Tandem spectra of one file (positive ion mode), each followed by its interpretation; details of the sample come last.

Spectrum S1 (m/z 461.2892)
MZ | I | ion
425.2672 | 999 | C27H37O4+ (2 H2O lost)
461.2896 | 796 | C27H41O6+ precursor
443.2775 | 577 | C27H39O5+ (H2O lost)
407.2565 | 469 | C27H35O3+ (3 H2O lost)
85.0646 | 379 | C5H9O+
134.0961 | 368 | 
417.2482 | 356 | 
58.0653 | 340 | 
113.0594 | 327 | C6H9O2+
415.2331 | 254 | 
283.1687 | 246 | C19H23O2+
312.1700 | 195 | 
143.0811 | 193 | 
426.2711 | 192 | 
304.1646 | 179 | 
238.1541 | 176 | 
389.2466 | 140 | C27H33O2+ (H8O4 lost)
311.1996 | 135 | C21H27O2+
Annotation: C27H41O6+; most likely C27H40O6 as [M+H]+. No structure assigned. This scan alone may not settle the call. Elutes at 278 s.

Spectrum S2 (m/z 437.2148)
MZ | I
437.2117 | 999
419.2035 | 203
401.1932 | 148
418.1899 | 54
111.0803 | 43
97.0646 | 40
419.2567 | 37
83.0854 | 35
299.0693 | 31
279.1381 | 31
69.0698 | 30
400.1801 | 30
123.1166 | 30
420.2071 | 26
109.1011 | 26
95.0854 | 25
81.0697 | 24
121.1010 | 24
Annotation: Candidate ion formulas, none certain: C22H30N4NaO4+ (score 0.27, explains 76%). Neutral losses: H2O to 419.2035, 2 H2O to 401.1932. By mass alone: 111.0803 C7H11O+, 109.1011 C8H13+, 97.0646 C6H9O+, 95.0854 C7H11+, 83.0854 C6H11+, 81.0697 C6H9+, 69.0698 C5H9+. Elutes at 283 s.

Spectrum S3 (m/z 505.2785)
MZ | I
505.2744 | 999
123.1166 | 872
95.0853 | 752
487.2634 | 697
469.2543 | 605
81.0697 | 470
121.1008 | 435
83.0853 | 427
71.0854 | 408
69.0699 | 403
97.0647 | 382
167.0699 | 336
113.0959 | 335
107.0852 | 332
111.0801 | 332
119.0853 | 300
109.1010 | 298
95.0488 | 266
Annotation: By mass alone: 119.0853 C9H11+, 113.0959 C7H13O+, 111.0801 C7H11O+, 109.1010 C8H13+, 107.0852 C8H11+, 97.0647 C6H9O+, 95.0853 C7H11+, 95.0488 C6H7O+, 83.0853 C6H11+, 81.0697 C6H9+, 71.0854 C5H11+, 69.0699 C5H9+. Elutes at 300 s.

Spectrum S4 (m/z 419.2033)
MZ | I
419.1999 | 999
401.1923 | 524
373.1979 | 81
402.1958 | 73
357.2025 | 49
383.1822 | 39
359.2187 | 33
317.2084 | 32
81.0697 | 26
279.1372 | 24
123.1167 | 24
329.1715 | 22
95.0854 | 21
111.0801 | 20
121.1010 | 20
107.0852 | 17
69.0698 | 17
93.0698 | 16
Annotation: Candidate ion formulas, none certain: C21H32NaO7+ (score 0.89, explains 93%). If right, neutral C21H32O7, [M+Na]+. Under C21H32NaO7+: peaks explained: 401.1923 C21H30NaO6+, 373.1979 C20H30NaO5+, 357.2025 C20H30NaO4+, 329.1715 C18H26NaO4+, 317.2084 C18H30NaO3+, 279.1372 C19H19O2+, 95.0854 C7H11+, 81.0697 C6H9+. Neutral losses: H2O to 401.1923, CH2O2 to 373.1979. Elutes at 307 s.

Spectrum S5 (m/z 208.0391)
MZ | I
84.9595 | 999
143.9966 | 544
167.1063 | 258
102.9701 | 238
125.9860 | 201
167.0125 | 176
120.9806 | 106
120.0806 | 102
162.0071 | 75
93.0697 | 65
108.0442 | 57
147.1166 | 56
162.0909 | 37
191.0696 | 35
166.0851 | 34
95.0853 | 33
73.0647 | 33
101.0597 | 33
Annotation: Likely calcium adduct ion: CaC7H10N3O2+. Elutes at 310 s.

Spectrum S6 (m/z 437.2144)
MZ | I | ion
437.2144 | 999 | C22H30N4NaO4+ precursor
401.1934 | 113 | 
419.2040 | 103 | C22H28N4NaO3+ (H2O lost)
391.2961 | 29 | 
111.0803 | 24 | C7H11O+
211.0838 | 22 | C11H12N2NaO+
317.1717 | 21 | C17H26NaO4+
281.1534 | 20 | C19H21O2+
409.2202 | 19 | C21H30N4NaO3+ (CO lost)
402.1963 | 18 | 
419.2572 | 16 | 
95.0853 | 15 | C7H11+
420.2078 | 15 | 
121.1009 | 14 | 
378.2610 | 14 | 
109.1010 | 14 | C8H13+
380.1568 | 13 | C19H23N3NaO4+ (C3H7N lost)
97.0647 | 13 | C6H9O+
Annotation: Likely Tentoxin, CC(C)CC1NC(=O)C(C)N(C)C(=O)CNC(=O)C(=Cc2ccccc2)N(C)C1=O or a close isomer (C22H30N4O4, [M+Na]+). Likely class: Carboxylic acids and derivatives. This ion alone may not settle the call. Elutes at 272 s.

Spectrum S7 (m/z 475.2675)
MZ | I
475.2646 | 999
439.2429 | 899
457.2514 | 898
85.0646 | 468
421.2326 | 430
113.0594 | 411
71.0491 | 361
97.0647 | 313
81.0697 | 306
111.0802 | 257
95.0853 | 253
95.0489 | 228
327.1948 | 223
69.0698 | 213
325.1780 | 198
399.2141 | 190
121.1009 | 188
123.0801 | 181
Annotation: By mass alone: 123.0801 C8H11O+, 113.0594 C6H9O2+, 111.0802 C7H11O+, 97.0647 C6H9O+, 95.0853 C7H11+, 95.0489 C6H7O+, 85.0646 C5H9O+, 81.0697 C6H9+, 71.0491 C4H7O+, 69.0698 C5H9+. Elutes at 267 s.

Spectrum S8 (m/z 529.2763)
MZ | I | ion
529.2762 | 999 | C28H42NaO8+ precursor
403.2080 | 210 | C21H32NaO6+
404.2113 | 25 | 
511.2670 | 13 | C28H40NaO7+ (H2O lost)
471.2343 | 13 | C25H36NaO7+ (C3H6O lost)
459.1978 | 13 | C23H32NaO8+ (C5H10 lost)
333.1304 | 12 | C16H22NaO6+
345.1662 | 10 | C18H26NaO5+
341.2079 | 7 | 
Annotation: C28H42NaO8+; most likely C28H42O8 as [M+Na]+. No structure assigned. Elutes at 252 s.

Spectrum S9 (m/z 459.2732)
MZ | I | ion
423.2517 | 999 | C27H35O4+ (2 H2O lost)
459.2729 | 455 | C27H39O6+ precursor
441.2618 | 320 | C27H37O5+ (H2O lost)
405.2411 | 291 | C27H33O3+ (3 H2O lost)
335.1995 | 256 | 
424.2549 | 191 | 
327.1944 | 137 | C21H27O3+
309.1838 | 107 | C21H25O2+
355.1892 | 84 | C22H27O4+
387.2306 | 67 | C27H31O2+ (H8O4 lost)
406.2447 | 62 | 
442.2656 | 59 | 
123.0801 | 58 | C8H11O+
173.0957 | 50 | C12H13O+
121.0645 | 47 | C8H9O+
85.0646 | 47 | C5H9O+
227.1397 | 40 | 
336.2029 | 37 | 
Annotation: C27H39O6+; most likely C27H38O6 as [M+H]+. No structure assigned. Likely class: Steroids and steroid derivatives. Elutes at 246 s.

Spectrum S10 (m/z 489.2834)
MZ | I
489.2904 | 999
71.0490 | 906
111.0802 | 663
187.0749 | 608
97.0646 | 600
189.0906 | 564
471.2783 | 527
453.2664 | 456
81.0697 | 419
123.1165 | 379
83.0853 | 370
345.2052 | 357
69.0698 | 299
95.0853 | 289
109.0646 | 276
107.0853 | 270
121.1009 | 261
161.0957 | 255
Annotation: Candidate ion formulas, none certain: C28H41O7+ (score 0.69, explains 89%). Under C28H41O7+: main product ions: 345.2052 C21H29O4+, 189.0906 C12H13O2+, 187.0749 C12H11O2+, 161.0957 C11H13O+, 111.0802 C7H11O+, 109.0646 C7H9O+, 107.0853 C8H11+, 97.0646 C6H9O+, 95.0853 C7H11+, 83.0853 C6H11+, 81.0697 C6H9+, 71.0490 C4H7O+, 69.0698 C5H9+. Elutes at 253 s.

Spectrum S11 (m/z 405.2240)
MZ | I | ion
405.2246 | 999 | C21H34NaO6+ precursor
359.2186 | 123 | C20H32NaO4+ (CH2O2 lost)
387.2149 | 87 | 
109.1010 | 49 | C8H13+
145.1008 | 44 | C11H13+
81.0697 | 40 | C6H9+
95.0853 | 37 | C7H11+
159.1164 | 36 | C12H15+
387.1753 | 36 | 
173.0958 | 32 | C12H13O+
147.1165 | 31 | C11H15+
309.1840 | 29 | C21H25O2+ (H9NaO4 lost)
121.1009 | 29 | 
107.0853 | 28 | C8H11+
229.1590 | 28 | C16H21O+
119.0852 | 28 | C9H11+
187.1476 | 27 | C14H19+
133.1011 | 26 | 
Annotation: Tentative composition C21H34NaO6+. This scan alone may not settle the call. Elutes at 267 s.

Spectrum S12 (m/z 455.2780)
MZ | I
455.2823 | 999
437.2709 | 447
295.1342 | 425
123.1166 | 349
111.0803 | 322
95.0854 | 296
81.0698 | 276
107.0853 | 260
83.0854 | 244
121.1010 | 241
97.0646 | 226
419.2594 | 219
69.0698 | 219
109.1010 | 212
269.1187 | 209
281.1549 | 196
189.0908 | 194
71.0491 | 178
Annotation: By mass alone: 111.0803 C7H11O+, 109.1010 C8H13+, 107.0853 C8H11+, 97.0646 C6H9O+, 95.0854 C7H11+, 83.0854 C6H11+, 81.0698 C6H9+, 71.0491 C4H7O+, 69.0698 C5H9+. Elutes at 291 s.

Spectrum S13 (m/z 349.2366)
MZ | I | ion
317.0800 | 999 | 
109.1010 | 468 | C8H13+
331.2257 | 351 | C21H31O3+ (H2O lost)
113.0594 | 230 | C6H9O2+
313.2150 | 214 | C21H29O2+ (2 H2O lost)
141.0544 | 193 | C7H9O3+
123.0438 | 178 | C7H7O2+
95.0853 | 176 | C7H11+
191.1792 | 170 | C14H23+
95.0490 | 164 | C6H7O+
121.1009 | 154 | 
135.1165 | 147 | C10H15+
318.0835 | 139 | 
81.0698 | 138 | C6H9+
295.2045 | 136 | C21H27O+ (3 H2O lost)
107.0853 | 130 | C8H11+
189.1635 | 119 | C14H21+
221.1163 | 117 | C13H17O3+
Annotation: C21H33O4+; most likely C21H32O4 as [M+H]+. No structure assigned. Likely class: Prenol lipids. Elutes at 309 s.

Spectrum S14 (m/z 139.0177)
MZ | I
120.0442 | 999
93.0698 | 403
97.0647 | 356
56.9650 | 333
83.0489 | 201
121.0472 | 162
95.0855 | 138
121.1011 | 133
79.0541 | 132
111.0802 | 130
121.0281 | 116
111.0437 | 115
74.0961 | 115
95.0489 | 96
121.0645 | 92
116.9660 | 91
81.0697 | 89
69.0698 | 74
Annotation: Likely calcium adduct ion: CaC4H7N2O+. This scan alone may not settle the call. Elutes at 309 s.

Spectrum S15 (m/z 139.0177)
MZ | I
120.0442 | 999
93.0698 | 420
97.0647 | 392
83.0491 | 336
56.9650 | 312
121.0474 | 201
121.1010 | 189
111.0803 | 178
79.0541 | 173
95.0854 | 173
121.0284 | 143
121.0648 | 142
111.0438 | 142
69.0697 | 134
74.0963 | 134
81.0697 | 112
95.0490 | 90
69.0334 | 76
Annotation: Likely calcium adduct ion: CaC4H7N2O+. This scan alone may not settle the call. Elutes at 299 s.

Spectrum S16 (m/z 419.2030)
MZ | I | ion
419.2028 | 999 | C21H32NaO7+ precursor
401.1926 | 376 | C21H30NaO6+ (H2O lost)
402.1957 | 53 | 
383.2580 | 33 | 
329.1716 | 32 | C18H26NaO4+ (C3H6O3 lost)
95.0854 | 31 | C7H11+
383.1830 | 31 | 
93.0697 | 29 | C7H9+
373.1980 | 28 | C20H30NaO5+ (CH2O2 lost)
81.0697 | 27 | C6H9+
401.2713 | 26 | 
161.1321 | 26 | C12H17+
121.1010 | 22 | 
119.0853 | 21 | C9H11+
107.0853 | 20 | C8H11+
197.0416 | 20 | C7H10NaO5+
109.1010 | 18 | C8H13+
105.0697 | 16 | C8H9+
Annotation: C21H32NaO7+; most likely C21H32O7 as [M+Na]+. No structure assigned. This scan alone may not settle the call. Elutes at 263 s.

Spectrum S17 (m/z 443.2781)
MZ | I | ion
443.2785 | 999 | C27H39O5+ precursor
425.2662 | 767 | 
407.2560 | 549 | C27H35O3+ (2 H2O lost)
85.0646 | 392 | C5H9O+
113.0595 | 295 | C6H9O2+
283.1692 | 233 | C19H23O2+
389.2453 | 203 | 
295.2040 | 199 | C21H27O+
265.1582 | 197 | C19H21O+
81.0698 | 194 | C6H9+
426.2701 | 177 | 
173.0956 | 171 | C12H13O+
95.0853 | 168 | C7H11+
403.2079 | 160 | 
107.0854 | 159 | C8H11+
139.0750 | 149 | C8H11O2+
71.0490 | 148 | C4H7O+
311.1995 | 143 | C21H27O2+
Annotation: Composition C27H39O5+; not identified further. Elutes at 290 s.

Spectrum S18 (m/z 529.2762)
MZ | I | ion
529.2758 | 999 | C28H42NaO8+ precursor
403.2079 | 146 | C21H32NaO6+
511.2657 | 36 | C28H40NaO7+ (H2O lost)
471.2344 | 21 | C25H36NaO7+ (C3H6O lost)
404.2113 | 18 | 
497.2508 | 15 | C27H38NaO7+ (CH4O lost)
459.1977 | 11 | C23H32NaO8+ (C5H10 lost)
493.2557 | 9 | 
385.1989 | 8 | 
333.1304 | 8 | C16H22NaO6+
190.0597 | 7 | 
442.1885 | 6 | 
512.2705 | 5 | 
345.1649 | 5 | 
Annotation: C28H42NaO8+; most likely C28H42O8 as [M+Na]+. No structure assigned. Elutes at 264 s.

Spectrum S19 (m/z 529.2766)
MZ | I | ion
529.2750 | 999 | C28H42NaO8+ precursor
471.2341 | 520 | C25H36NaO7+ (C3H6O lost)
345.1663 | 232 | C18H26NaO5+
403.2079 | 76 | C21H32NaO6+
472.2373 | 62 | 
511.2645 | 35 | C28H40NaO7+ (H2O lost)
346.1685 | 21 | 
Annotation: C28H42NaO8+; most likely C28H42O8 as [M+Na]+. No structure assigned. Elutes at 283 s.

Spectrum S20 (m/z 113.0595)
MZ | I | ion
113.0594 | 999 | C6H9O2+ precursor
69.0334 | 609 | C4H5O+ (C2H4O lost)
96.0805 | 81 | 
79.0540 | 53 | 
69.0698 | 39 | C5H9+ (CO2 lost)
70.0287 | 32 | 
67.0542 | 32 | C5H7+ (CH2O2 lost)
68.0494 | 28 | 
95.0489 | 21 | 
70.0651 | 21 | 
96.0079 | 20 | 
Annotation: [M+H-H2O]+ of C6H10O3; best candidate, uncertain: (Hydroxyethyl)methacrylate, C=C(C)C(=O)OCCO. Elutes at 260 s.
Candidates for C6H10O3 [M+H-H2O]+, with the chance of each: (Hydroxyethyl)methacrylate, C=C(C)C(=O)OCCO (67%) | other (33%)

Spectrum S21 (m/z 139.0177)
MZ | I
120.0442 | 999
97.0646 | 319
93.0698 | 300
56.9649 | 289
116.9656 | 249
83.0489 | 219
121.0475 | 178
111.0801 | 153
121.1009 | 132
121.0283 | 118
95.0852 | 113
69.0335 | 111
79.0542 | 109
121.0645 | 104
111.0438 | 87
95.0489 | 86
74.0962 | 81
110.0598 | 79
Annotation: Likely calcium adduct ion: CaC4H7N2O+. This scan alone may not settle the call. Elutes at 253 s.

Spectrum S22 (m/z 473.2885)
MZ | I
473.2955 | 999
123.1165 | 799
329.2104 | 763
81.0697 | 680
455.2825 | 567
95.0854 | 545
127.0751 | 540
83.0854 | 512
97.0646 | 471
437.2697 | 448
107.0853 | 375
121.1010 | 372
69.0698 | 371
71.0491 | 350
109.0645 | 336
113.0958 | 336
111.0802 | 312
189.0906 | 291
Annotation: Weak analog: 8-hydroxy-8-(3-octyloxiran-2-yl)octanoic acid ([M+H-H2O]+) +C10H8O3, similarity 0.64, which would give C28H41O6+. Candidate ion formulas, none certain: C28H41O6+ (score 0.77, explains 89%). Under C28H41O6+: assigned ions: 329.2104 C21H29O3+, 189.0906 C12H13O2+, 127.0751 C7H11O2+, 113.0958 C7H13O+, 111.0802 C7H11O+, 109.0645 C7H9O+, 107.0853 C8H11+, 97.0646 C6H9O+, 95.0854 C7H11+, 83.0854 C6H11+, 81.0697 C6H9+, 71.0491 C4H7O+, 69.0698 C5H9+. Elutes at 298 s.

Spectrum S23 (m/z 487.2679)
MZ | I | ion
487.2689 | 999 | C28H39O7+ precursor
469.2538 | 503 | 
111.0803 | 455 | C7H11O+
95.0854 | 447 | C7H11+
123.1166 | 369 | 
71.0855 | 349 | C5H11+
403.1742 | 341 | C22H27O7+ (C6H12 lost)
107.0854 | 322 | C8H11+
121.1010 | 285 | 
81.0698 | 285 | C6H9+
83.0854 | 234 | C6H11+
119.0854 | 232 | C9H11+
251.0895 | 218 | 
69.0699 | 218 | C5H9+
95.0490 | 216 | C6H7O+
135.1167 | 216 | C10H15+
451.2448 | 214 | 
97.0647 | 202 | C6H9O+
Annotation: Composition C28H39O7+; not identified further. Elutes at 308 s.

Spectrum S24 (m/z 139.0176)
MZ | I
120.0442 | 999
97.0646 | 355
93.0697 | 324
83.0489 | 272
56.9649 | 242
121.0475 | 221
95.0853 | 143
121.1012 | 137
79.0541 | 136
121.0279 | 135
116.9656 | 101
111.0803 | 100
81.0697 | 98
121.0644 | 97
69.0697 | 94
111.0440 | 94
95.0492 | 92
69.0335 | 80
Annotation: Likely calcium adduct ion: CaC4H7N2O+. This scan alone may not settle the call. Elutes at 277 s.

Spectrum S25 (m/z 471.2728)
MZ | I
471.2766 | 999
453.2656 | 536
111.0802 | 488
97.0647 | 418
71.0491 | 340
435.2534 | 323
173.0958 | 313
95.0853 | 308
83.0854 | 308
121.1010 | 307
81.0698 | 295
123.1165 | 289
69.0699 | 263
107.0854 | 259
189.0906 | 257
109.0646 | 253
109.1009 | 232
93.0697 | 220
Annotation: By mass alone: 111.0802 C7H11O+, 109.1009 C8H13+, 109.0646 C7H9O+, 107.0854 C8H11+, 97.0647 C6H9O+, 95.0853 C7H11+, 93.0697 C7H9+, 83.0854 C6H11+, 81.0698 C6H9+, 71.0491 C4H7O+, 69.0699 C5H9+. Elutes at 246 s.

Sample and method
Species: Alternaria
Mass spectrometer: Q Exactive
Study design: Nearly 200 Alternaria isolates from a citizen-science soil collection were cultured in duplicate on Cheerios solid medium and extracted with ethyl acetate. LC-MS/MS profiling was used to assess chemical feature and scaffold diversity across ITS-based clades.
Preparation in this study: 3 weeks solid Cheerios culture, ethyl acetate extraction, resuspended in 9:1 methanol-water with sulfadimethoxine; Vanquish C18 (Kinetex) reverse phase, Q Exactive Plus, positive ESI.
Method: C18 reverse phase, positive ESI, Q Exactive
Extract: ethyl acetate
Time: 3 weeks
Material: fungal culture extract
Project: Chemical and Genetic Fungal Diversity
Accession: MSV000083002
